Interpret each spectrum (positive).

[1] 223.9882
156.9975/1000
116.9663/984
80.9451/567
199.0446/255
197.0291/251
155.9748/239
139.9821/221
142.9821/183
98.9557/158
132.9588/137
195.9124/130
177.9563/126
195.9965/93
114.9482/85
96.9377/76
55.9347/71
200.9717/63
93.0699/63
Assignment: Reads as inorganic or metal-containing ion.

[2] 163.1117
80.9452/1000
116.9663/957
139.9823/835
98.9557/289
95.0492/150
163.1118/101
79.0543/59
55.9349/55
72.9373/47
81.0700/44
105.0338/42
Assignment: Ion formula probably C11H15O+. Much of the strong signal is not assigned to this ion.

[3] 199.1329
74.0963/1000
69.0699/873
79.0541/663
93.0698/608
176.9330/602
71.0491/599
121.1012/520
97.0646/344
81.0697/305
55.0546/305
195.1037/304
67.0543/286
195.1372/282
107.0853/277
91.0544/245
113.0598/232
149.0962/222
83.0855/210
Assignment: Ion C11H19O3+, likely [M+H]+ of C11H18O3; structure open.
Peaks: 55.0546 = C4H7+; 67.0543 = C5H7+; 69.0699 = C5H9+; 71.0491 = C4H7O+; 79.0541 = C6H7+; 81.0697 = C6H9+; 83.0855 = C6H11+; 91.0544 = C7H7+; 93.0698 = C7H9+; 97.0646 = C6H9O+; 107.0853 = C8H11+ (loss of C3H8O3); 113.0598 = C6H9O2+ (loss of C5H10O); 121.1012 = C9H13+ (loss of C2H6O3); 149.0962 = C10H13O+ (loss of CH6O2)

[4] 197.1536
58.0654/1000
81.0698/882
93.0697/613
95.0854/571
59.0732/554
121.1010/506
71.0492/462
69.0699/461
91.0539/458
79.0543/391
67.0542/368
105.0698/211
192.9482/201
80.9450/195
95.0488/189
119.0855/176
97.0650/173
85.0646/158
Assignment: The ion is C12H21O2+.
Peaks: 67.0542 = C5H7+; 69.0699 = C5H9+; 71.0492 = C4H7O+; 79.0543 = C6H7+; 81.0698 = C6H9+; 85.0646 = C5H9O+; 91.0539 = C7H7+; 93.0697 = C7H9+; 95.0488 = C6H7O+; 95.0854 = C7H11+; 97.0650 = C6H9O+; 105.0698 = C8H9+ (loss of C4H12O2); 119.0855 = C9H11+ (loss of C3H10O2); 121.1010 = C9H13+ (loss of C3H8O2)

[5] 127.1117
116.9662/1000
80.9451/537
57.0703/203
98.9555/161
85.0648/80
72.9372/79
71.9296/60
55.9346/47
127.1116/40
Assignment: The ion is C8H15O+. Much of the strong signal is not assigned to this ion.

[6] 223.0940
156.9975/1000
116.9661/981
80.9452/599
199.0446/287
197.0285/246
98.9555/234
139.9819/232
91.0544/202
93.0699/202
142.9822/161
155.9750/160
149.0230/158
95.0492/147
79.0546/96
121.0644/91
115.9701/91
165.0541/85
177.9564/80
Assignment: Ion formula probably C10H16NaO4+. The call may need more than this one scan. Much of the strong signal is not assigned to this ion.

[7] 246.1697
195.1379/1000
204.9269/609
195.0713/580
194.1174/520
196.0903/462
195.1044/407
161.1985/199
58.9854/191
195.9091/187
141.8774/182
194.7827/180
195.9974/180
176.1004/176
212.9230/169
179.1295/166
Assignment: Ion formula probably C12H24NO4+. Much of the strong signal is not assigned to this ion.

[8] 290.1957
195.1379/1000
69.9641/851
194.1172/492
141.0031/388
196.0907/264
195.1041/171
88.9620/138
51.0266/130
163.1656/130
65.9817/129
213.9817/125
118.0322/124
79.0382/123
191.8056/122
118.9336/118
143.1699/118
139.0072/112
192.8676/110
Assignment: Ion formula probably C14H28NO5+. Much of the strong signal is not assigned to this ion.

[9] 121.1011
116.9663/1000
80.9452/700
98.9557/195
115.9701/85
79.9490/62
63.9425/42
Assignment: Ion formula probably C9H13+. The call may need more than this one scan. Much of the strong signal is not assigned to this ion.

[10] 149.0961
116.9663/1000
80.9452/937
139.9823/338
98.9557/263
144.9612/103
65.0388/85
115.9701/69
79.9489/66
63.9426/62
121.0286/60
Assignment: Ion formula probably C10H13O+. Much of the strong signal is not assigned to this ion.

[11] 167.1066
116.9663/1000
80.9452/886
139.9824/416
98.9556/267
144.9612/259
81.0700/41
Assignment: Ion formula probably C10H15O2+. Much of the strong signal is not assigned to this ion.

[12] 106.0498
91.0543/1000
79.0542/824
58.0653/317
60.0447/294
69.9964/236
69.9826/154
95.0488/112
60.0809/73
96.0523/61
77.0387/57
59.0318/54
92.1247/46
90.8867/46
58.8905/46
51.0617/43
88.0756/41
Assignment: Ion formula probably C3H8NO3+. The call may need more than this one scan. Much of the strong signal is not assigned to this ion.

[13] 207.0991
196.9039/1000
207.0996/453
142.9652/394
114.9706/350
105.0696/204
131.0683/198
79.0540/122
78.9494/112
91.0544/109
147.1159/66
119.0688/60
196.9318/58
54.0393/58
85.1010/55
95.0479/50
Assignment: By mass alone: 85.1010 C6H13+, 79.0540 C6H7+. No confident formula. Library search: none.

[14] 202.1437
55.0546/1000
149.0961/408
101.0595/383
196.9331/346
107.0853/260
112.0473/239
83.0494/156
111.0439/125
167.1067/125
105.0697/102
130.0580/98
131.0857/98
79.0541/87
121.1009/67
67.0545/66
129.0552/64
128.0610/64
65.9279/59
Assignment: Ion C10H20NO3+, likely [M+NH4]+ of C10H16O3; structure open.
Peaks: 55.0546 = C4H7+; 67.0545 = C5H7+; 79.0541 = C6H7+; 83.0494 = C5H7O+; 101.0595 = C5H9O2+; 105.0697 = C8H9+ (loss of C2H11NO3); 107.0853 = C8H11+ (loss of C2H9NO3); 111.0439 = C6H7O2+ (loss of C4H13NO); 121.1009 = C9H13+ (loss of CH7NO3); 129.0552 = C6H9O3+ (loss of C4H11N); 131.0857 = C10H11+ (loss of H9NO3); 149.0961 = C10H13O+ (loss of 2 H2O + NH3); 167.1067 = C10H15O2+ (loss of H2O + NH3)

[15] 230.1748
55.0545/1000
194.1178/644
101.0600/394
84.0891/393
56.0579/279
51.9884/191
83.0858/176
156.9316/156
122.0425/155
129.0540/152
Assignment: The ion is C12H24NO3+.

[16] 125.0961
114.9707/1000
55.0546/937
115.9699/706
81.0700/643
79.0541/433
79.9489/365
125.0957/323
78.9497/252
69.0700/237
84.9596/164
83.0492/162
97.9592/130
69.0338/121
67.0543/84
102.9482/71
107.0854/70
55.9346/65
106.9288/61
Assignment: The ion is C8H13O+.

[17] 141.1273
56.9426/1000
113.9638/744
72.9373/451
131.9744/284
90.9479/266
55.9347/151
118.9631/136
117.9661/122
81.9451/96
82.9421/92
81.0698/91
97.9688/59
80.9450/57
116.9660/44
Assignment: Ion formula probably C9H17O+. Much of the strong signal is not assigned to this ion.

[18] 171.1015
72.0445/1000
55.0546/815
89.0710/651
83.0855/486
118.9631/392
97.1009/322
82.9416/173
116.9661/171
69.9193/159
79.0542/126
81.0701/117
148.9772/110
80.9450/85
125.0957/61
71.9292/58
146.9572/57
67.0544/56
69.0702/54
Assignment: Ion formula probably C9H15O3+. The call may need more than this one scan. Much of the strong signal is not assigned to this ion.

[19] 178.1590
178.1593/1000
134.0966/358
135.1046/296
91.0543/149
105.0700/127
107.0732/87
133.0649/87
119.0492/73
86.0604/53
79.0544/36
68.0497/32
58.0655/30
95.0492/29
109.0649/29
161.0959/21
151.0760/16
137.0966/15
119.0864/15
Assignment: Ion C12H20N+, likely [M+H]+ of C12H19N; structure open.
Peaks: 58.0655 = C3H8N+; 68.0497 = C4H6N+; 79.0544 = C6H7+ (loss of C6H13N); 91.0543 = C7H7+ (loss of C5H13N); 105.0700 = C8H9+ (loss of C4H11N); 107.0732 = C7H9N+•; 119.0864 = C9H11+ (loss of C3H9N); 134.0966 = C9H12N+ (loss of C3H8); 135.1046 = C9H13N+•; 178.1593 = C12H20N+ precursor
Ranked candidates for C12H19N [M+H]+: 14% CC1(C)C2CC=C(C3(N)CC3)C1C2; 8% CCCC=CC=CC1=NCCCC1 (in silico); 78% not listed

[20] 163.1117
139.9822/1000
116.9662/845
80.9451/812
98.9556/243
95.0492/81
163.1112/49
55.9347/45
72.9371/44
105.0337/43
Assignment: Ion formula probably C11H15O+. Much of the strong signal is not assigned to this ion.

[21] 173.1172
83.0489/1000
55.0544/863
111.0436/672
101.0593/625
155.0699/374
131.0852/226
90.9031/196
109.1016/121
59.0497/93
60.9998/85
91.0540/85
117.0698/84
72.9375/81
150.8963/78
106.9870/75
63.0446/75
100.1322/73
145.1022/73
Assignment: Ion C9H17O3+, likely [M+H]+ of C9H16O3; structure open.
Peaks: 55.0544 = C4H7+; 59.0497 = C3H7O+; 63.0446 = C2H7O2+; 83.0489 = C5H7O+ (loss of C4H10O2); 91.0540 = C7H7+ (loss of C2H10O3); 101.0593 = C5H9O2+ (loss of C4H8O); 109.1016 = C8H13+ (loss of CH2O2 + H2O); 111.0436 = C6H7O2+ (loss of C3H10O)

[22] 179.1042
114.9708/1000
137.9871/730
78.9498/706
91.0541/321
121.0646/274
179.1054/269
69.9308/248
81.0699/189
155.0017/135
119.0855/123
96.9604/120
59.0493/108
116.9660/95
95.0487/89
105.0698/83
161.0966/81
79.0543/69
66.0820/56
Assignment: By mass alone: 105.0698 C8H9+, 81.0699 C6H9+, 59.0493 C3H7O+. No confident formula. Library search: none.

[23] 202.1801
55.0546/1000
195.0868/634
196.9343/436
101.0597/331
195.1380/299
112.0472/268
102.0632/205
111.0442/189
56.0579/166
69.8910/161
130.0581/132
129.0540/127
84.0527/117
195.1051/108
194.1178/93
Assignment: Ion formula probably C11H24NO2+. Much of the strong signal is not assigned to this ion.

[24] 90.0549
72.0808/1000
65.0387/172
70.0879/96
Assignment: The ion is C3H8NO2+. Much of the strong signal is not assigned to this ion.

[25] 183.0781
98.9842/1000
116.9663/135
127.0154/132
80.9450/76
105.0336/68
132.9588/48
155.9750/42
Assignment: [M+H]+ of C6H15O4P, probably Triethyl phosphate, CCOP(=O)(OCC)OCC. Likely class: Organic phosphoric acids and derivatives.
Peaks: 98.9842 = H4O4P+ (loss of C6H12); 127.0154 = C2H8O4P+ (loss of C4H8)
Ranked candidates for C6H15O4P [M+H]+: 70% Triethyl phosphate, CCOP(=O)(OCC)OCC; 30% not listed
